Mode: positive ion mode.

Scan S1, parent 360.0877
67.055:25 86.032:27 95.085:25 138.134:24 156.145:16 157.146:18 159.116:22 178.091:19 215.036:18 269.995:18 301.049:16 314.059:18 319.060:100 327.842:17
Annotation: Low-mass fragments fit 159.116 C12H15+, 95.085 C7H11+. No confident formula. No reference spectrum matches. Retention time: 491 s.

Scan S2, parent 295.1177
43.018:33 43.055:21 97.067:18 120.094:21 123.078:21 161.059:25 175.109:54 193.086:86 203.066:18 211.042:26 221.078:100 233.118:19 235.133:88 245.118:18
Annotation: Low-mass fragments fit 43.055 C3H7+, 43.018 C2H3O+. No confident formula. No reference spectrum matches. Retention time: 489 s.

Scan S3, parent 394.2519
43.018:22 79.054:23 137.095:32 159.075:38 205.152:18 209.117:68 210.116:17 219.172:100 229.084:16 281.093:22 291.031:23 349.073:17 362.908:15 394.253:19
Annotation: Low-mass fragments fit 79.054 C6H7+, 43.018 C2H3O+. No confident formula. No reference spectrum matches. Retention time: 488 s.

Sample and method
Sample origin: Homo sapiens
MS platform: 6545 Q-TOF LC/MS
Method: reversed-phase LC
Dose: 5 uL injection
Title: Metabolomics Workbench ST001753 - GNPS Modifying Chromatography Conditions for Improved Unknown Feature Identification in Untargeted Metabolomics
Tags: GNPS
